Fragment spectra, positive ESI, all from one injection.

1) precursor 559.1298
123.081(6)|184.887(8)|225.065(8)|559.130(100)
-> Best ion formula, uncertain: C25H27N4O7S2+. This scan alone may not settle the call. Retention time: 8.5 min.

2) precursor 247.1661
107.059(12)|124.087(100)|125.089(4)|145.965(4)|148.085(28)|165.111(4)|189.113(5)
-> Best ion formula, uncertain: C12H19N6+. The call may need more than this one scan. Confidence 0.63. Retention time: 9.4 min.
Assigned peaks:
- 124.087 = C6H10N3+
- 189.113 = C10H13N4+ (C2H6N2 lost)

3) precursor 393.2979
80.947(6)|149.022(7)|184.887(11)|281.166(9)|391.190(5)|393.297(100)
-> Best ion formula, uncertain: C22H42NaO4+. This scan alone may not settle the call. Retention time: 9.2 min.

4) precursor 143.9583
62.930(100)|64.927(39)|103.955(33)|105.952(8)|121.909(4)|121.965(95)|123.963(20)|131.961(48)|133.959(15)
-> Likely inorganic or metal-containing ion. Confidence 0.80. Retention time: 9.5 min.

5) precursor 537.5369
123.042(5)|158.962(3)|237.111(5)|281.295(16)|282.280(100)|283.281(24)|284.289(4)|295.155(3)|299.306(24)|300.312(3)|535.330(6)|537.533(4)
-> Best ion formula, uncertain: C34H69N2O2+. This scan alone may not settle the call. Retention time: 11.5 min.

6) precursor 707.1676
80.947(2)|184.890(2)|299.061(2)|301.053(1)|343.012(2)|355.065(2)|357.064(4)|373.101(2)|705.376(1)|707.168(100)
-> Likely siloxane background ion. This scan alone may not settle the call. Confidence 0.93. Retention time: 9.5 min.

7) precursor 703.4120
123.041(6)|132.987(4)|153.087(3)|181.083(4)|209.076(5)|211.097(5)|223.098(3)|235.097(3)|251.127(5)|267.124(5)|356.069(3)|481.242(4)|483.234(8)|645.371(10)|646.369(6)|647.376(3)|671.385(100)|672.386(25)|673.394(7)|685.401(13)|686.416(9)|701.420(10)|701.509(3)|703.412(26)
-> Losses from the precursor: H2O to 685.401, CH4O to 671.385. Retention time: 10.5 min.

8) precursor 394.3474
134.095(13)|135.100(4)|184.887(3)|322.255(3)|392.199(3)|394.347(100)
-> Best ion formula, uncertain: C28H44N+. Retention time: 10.0 min.

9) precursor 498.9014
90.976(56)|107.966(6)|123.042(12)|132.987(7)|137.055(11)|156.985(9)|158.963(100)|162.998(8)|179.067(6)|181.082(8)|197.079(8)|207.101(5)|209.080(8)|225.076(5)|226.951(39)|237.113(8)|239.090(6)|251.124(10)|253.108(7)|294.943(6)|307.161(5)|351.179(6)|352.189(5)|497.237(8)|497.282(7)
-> Reads as salt cluster ion (C7H7O14Na8+). Confidence 0.64. Retention time: 11.5 min.

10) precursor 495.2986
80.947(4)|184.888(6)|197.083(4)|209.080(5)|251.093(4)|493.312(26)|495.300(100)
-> Best ion formula, uncertain: C33H39N2O2+. This scan alone may not settle the call. Retention time: 9.3 min.

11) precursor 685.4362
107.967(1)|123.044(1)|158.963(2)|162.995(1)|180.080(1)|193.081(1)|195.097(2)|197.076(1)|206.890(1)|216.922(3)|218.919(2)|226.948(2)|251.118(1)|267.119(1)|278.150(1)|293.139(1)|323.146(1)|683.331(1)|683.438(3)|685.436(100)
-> Best ion formula, uncertain: C42H63NaO4P+. This scan alone may not settle the call. Retention time: 11.3 min.

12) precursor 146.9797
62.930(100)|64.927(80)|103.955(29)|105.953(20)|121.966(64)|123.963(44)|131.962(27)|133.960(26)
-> Likely inorganic or metal-containing ion. Confidence 0.80. Retention time: 10.3 min.

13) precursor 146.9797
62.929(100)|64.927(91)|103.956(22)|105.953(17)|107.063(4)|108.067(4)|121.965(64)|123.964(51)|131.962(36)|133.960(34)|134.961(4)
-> Likely inorganic or metal-containing ion. Confidence 0.80. Retention time: 9.8 min.

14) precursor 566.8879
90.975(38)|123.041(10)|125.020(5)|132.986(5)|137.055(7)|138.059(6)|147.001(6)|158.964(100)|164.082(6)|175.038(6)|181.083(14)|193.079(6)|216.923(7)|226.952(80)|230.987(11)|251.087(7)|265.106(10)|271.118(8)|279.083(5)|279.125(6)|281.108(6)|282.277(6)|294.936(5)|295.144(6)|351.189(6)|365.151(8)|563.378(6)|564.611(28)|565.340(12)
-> Likely inorganic or metal-containing ion. Confidence 0.80. Retention time: 11.6 min.

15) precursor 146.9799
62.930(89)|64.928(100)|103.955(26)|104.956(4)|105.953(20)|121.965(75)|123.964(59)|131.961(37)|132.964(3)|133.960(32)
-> Likely inorganic or metal-containing ion. Confidence 0.80. Retention time: 11.2 min.

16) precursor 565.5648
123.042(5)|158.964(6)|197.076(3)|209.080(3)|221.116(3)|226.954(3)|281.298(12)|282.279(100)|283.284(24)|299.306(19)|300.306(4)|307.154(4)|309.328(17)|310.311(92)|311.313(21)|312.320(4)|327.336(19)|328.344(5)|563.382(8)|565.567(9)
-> Best ion formula, uncertain: C36H73N2O2+. The call may need more than this one scan. Confidence 0.77. Retention time: 9.8 min.
Assigned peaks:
- 282.279 = C18H36NO+
- 310.311 = C20H40NO+
- 327.336 = C20H43N2O+
- 565.567 = C36H73N2O2+ precursor
Possible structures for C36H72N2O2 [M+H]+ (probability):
- N-[2-(hexadecanoylamino)ethyl]octadecanamide, CCCCCCCCCCCCCCCCCC(=O)NCCNC(=O)CCCCCCCCCCCCCCC: 0.11
- CCCCCCCCCCCCCCCC(=O)NCCN(CC)C(=O)CCCCCCCCCCCCCCC (in silico): 0.05
- not listed: 0.84

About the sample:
Sample origin: Acinonyx jubatus
MS platform: maXis
Study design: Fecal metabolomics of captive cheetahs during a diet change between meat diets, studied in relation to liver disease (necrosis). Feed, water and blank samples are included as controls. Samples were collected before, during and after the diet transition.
Health: unhealthy
Material: feces
Method: C18 positive ESI maXis
Treatment: original diet (Special Beef)
Dataset: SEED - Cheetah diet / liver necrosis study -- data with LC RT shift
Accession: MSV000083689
